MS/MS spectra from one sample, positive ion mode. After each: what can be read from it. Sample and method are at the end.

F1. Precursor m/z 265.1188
m/z 55.055: 62 [C4H7+]; m/z 57.071: 41 [C4H9+]; m/z 67.055: 62 [C5H7+]
m/z 69.071: 74 [C5H9+]; m/z 79.055: 43 [C6H7+]; m/z 81.070: 100 [C6H9+]
m/z 83.086: 48 [C6H11+]; m/z 93.070: 62 [C7H9+]; m/z 95.050: 34 [C6H7O+]
m/z 95.086: 91 [C7H11+]; m/z 97.101: 34 [C7H13+]; m/z 99.045: 41 [C5H7O2+]
m/z 107.086: 43 [C8H11+]; m/z 109.102: 39 [C8H13+]; m/z 121.101: 53
m/z 135.117: 39 [C10H15+]; m/z 247.132: 39; m/z 247.242: 46
Annotation: Composition C13H17N2O4+; not identified further. This scan alone may not settle the call. Estimated probability 0.93. Retention time: 416 s.

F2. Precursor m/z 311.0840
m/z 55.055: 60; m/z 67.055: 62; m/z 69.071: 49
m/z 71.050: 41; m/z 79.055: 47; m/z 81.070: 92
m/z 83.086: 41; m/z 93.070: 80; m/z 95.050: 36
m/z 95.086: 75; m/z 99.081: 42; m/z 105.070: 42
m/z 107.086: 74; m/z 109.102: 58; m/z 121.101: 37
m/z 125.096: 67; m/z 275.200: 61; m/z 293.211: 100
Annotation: Fragments with one fitting formula: 109.102 C8H13+, 107.086 C8H11+, 105.070 C8H9+, 95.086 C7H11+, 93.070 C7H9+, 83.086 C6H11+, 81.070 C6H9+, 79.055 C6H7+, 71.050 C4H7O+, 69.071 C5H9+, 67.055 C5H7+, 55.055 C4H7+. Retention time: 416 s.

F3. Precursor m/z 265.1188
m/z 55.055: 66 [C4H7+]; m/z 57.071: 38 [C4H9+]; m/z 67.055: 71 [C5H7+]
m/z 69.071: 81 [C5H9+]; m/z 79.055: 36 [C6H7+]; m/z 81.070: 100 [C6H9+]
m/z 83.086: 64 [C6H11+]; m/z 85.065: 31 [C5H9O+]; m/z 93.070: 68 [C7H9+]
m/z 95.086: 100 [C7H11+]; m/z 97.102: 36 [C7H13+]; m/z 99.044: 36 [C5H7O2+]
m/z 107.086: 52 [C8H11+]; m/z 109.102: 41 [C8H13+]; m/z 121.101: 67
m/z 135.117: 43 [C10H15+]; m/z 247.133: 34; m/z 247.242: 50
Annotation: Composition C13H17N2O4+; not identified further. This scan alone may not settle the call. Estimated probability 0.93. Retention time: 416 s.

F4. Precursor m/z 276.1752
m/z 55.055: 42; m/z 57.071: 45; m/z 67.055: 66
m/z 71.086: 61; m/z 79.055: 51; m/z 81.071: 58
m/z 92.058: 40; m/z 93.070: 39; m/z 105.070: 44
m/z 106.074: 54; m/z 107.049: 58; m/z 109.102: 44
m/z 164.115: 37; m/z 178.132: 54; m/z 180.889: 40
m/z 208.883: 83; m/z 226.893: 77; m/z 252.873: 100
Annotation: Tentative composition C20H22N+. This scan alone may not settle the call. Retention time: 416 s.

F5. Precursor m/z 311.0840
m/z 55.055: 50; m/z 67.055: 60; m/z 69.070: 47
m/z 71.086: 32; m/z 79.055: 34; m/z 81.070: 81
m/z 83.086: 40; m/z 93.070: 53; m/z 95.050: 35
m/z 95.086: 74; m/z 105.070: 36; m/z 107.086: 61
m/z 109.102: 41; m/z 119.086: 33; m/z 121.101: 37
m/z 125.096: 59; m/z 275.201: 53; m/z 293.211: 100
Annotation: Fragments with one fitting formula: 119.086 C9H11+, 109.102 C8H13+, 107.086 C8H11+, 105.070 C8H9+, 95.086 C7H11+, 93.070 C7H9+, 83.086 C6H11+, 81.070 C6H9+, 79.055 C6H7+, 71.086 C5H11+, 69.070 C5H9+, 67.055 C5H7+, 55.055 C4H7+. Retention time: 416 s.

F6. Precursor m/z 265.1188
m/z 55.055: 69 [C4H7+]; m/z 57.071: 40 [C4H9+]; m/z 67.055: 73 [C5H7+]
m/z 69.071: 91 [C5H9+]; m/z 79.055: 43 [C6H7+]; m/z 81.070: 100 [C6H9+]
m/z 83.086: 56 [C6H11+]; m/z 93.070: 71 [C7H9+]; m/z 95.086: 96 [C7H11+]
m/z 97.102: 38 [C7H13+]; m/z 99.044: 29 [C5H7O2+]; m/z 107.086: 51 [C8H11+]
m/z 109.101: 41 [C8H13+]; m/z 121.101: 69; m/z 135.117: 49 [C10H15+]
m/z 149.132: 29 [C11H17+]; m/z 247.133: 28; m/z 247.242: 62
Annotation: Composition C13H17N2O4+; not identified further. This scan alone may not settle the call. Estimated probability 0.93. Retention time: 417 s.

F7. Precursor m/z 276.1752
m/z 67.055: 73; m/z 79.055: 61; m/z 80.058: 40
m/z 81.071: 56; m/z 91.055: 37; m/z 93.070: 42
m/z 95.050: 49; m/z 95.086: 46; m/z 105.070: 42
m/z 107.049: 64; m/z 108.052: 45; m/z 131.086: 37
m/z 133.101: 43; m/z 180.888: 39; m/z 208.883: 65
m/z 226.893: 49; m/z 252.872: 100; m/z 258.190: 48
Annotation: Tentative composition C20H22N+. This scan alone may not settle the call. Retention time: 417 s.

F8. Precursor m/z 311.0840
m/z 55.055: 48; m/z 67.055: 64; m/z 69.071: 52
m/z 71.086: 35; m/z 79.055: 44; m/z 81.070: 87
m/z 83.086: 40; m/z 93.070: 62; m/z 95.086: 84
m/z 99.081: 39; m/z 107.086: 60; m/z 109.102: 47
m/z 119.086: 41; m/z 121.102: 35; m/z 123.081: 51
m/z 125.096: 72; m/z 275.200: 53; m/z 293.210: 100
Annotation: Fragments with one fitting formula: 119.086 C9H11+, 109.102 C8H13+, 107.086 C8H11+, 95.086 C7H11+, 93.070 C7H9+, 83.086 C6H11+, 81.070 C6H9+, 79.055 C6H7+, 71.086 C5H11+, 69.071 C5H9+, 67.055 C5H7+, 55.055 C4H7+. Retention time: 417 s.

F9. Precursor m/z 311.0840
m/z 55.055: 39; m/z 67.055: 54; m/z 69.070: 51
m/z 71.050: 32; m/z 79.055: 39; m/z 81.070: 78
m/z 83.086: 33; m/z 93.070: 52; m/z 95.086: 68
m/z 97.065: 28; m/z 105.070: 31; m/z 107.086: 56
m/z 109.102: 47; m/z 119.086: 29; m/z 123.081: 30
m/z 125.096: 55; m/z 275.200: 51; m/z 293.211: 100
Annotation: Fragments with one fitting formula: 119.086 C9H11+, 109.102 C8H13+, 107.086 C8H11+, 105.070 C8H9+, 95.086 C7H11+, 93.070 C7H9+, 83.086 C6H11+, 81.070 C6H9+, 79.055 C6H7+, 69.070 C5H9+, 67.055 C5H7+, 55.055 C4H7+. Retention time: 418 s.

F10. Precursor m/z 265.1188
m/z 55.055: 70 [C4H7+]; m/z 57.071: 43 [C4H9+]; m/z 67.055: 61 [C5H7+]
m/z 69.071: 93 [C5H9+]; m/z 71.086: 26 [C5H11+]; m/z 79.055: 42 [C6H7+]
m/z 81.070: 100 [C6H9+]; m/z 83.086: 63 [C6H11+]; m/z 93.070: 63 [C7H9+]
m/z 95.050: 21 [C6H7O+]; m/z 95.086: 92 [C7H11+]; m/z 97.102: 45 [C7H13+]
m/z 107.086: 49 [C8H11+]; m/z 109.102: 44 [C8H13+]; m/z 121.101: 61
m/z 135.117: 44 [C10H15+]; m/z 149.133: 22 [C11H17+]; m/z 247.242: 68
Annotation: Composition C13H17N2O4+; not identified further. This scan alone may not settle the call. Estimated probability 0.93. Retention time: 418 s.

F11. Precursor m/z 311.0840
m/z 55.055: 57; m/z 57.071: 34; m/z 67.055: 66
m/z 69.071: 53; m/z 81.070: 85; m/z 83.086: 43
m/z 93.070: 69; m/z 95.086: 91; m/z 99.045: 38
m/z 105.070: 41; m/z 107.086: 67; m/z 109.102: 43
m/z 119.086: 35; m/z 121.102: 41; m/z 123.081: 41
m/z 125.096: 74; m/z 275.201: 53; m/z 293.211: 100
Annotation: Fragments with one fitting formula: 119.086 C9H11+, 109.102 C8H13+, 107.086 C8H11+, 105.070 C8H9+, 99.045 C5H7O2+, 95.086 C7H11+, 93.070 C7H9+, 83.086 C6H11+, 81.070 C6H9+, 69.071 C5H9+, 67.055 C5H7+, 57.071 C4H9+, 55.055 C4H7+. Retention time: 418 s.

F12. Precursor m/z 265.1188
m/z 55.055: 65 [C4H7+]; m/z 57.071: 45 [C4H9+]; m/z 67.055: 64 [C5H7+]
m/z 69.071: 100 [C5H9+]; m/z 71.086: 22 [C5H11+]; m/z 79.055: 35 [C6H7+]
m/z 81.070: 96 [C6H9+]; m/z 83.086: 66 [C6H11+]; m/z 93.070: 61 [C7H9+]
m/z 95.086: 97 [C7H11+]; m/z 97.102: 45 [C7H13+]; m/z 99.045: 27 [C5H7O2+]
m/z 107.086: 43 [C8H11+]; m/z 109.102: 49 [C8H13+]; m/z 121.101: 60
m/z 135.117: 39 [C10H15+]; m/z 149.132: 30 [C11H17+]; m/z 247.242: 68
Annotation: Composition C13H17N2O4+; not identified further. This scan alone may not settle the call. Estimated probability 0.93. Retention time: 419 s.

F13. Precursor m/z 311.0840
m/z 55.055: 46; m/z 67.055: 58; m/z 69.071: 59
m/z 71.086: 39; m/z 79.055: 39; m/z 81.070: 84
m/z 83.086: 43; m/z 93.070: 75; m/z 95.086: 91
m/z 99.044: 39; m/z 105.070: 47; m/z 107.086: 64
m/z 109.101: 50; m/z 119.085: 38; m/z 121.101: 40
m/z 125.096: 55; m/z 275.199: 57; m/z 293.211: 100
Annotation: Fragments with one fitting formula: 119.085 C9H11+, 109.101 C8H13+, 107.086 C8H11+, 105.070 C8H9+, 95.086 C7H11+, 93.070 C7H9+, 83.086 C6H11+, 81.070 C6H9+, 79.055 C6H7+, 71.086 C5H11+, 69.071 C5H9+, 67.055 C5H7+, 55.055 C4H7+. Retention time: 419 s.

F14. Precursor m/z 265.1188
m/z 55.055: 67 [C4H7+]; m/z 57.071: 33 [C4H9+]; m/z 67.055: 69 [C5H7+]
m/z 69.071: 85 [C5H9+]; m/z 71.086: 23 [C5H11+]; m/z 79.055: 34 [C6H7+]
m/z 81.070: 100 [C6H9+]; m/z 83.086: 52 [C6H11+]; m/z 93.070: 68 [C7H9+]
m/z 95.086: 88 [C7H11+]; m/z 97.102: 37 [C7H13+]; m/z 99.044: 31 [C5H7O2+]
m/z 107.086: 41 [C8H11+]; m/z 109.065: 23 [C7H9O+]; m/z 109.102: 50 [C8H13+]
m/z 121.101: 64; m/z 135.117: 41 [C10H15+]; m/z 247.242: 67
Annotation: Composition C13H17N2O4+; not identified further. This scan alone may not settle the call. Estimated probability 0.93. Retention time: 419 s.

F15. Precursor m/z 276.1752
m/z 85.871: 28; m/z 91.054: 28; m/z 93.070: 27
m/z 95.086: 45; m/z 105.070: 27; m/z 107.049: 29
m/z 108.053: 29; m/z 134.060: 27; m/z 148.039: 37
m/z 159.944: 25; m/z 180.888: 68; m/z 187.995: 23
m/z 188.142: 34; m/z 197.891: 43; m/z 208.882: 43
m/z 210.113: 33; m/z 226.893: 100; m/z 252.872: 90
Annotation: Tentative composition C20H22N+. This scan alone may not settle the call. Retention time: 419 s.

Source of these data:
Source given for the study: chemicals
Mass spectrometer: Q Exactive Plus
Material: carnitine
Time: 10080 min
Setting: Glass surface
Dose: 10 uM
Study: Swabbing Project Massive Documents data
Tags: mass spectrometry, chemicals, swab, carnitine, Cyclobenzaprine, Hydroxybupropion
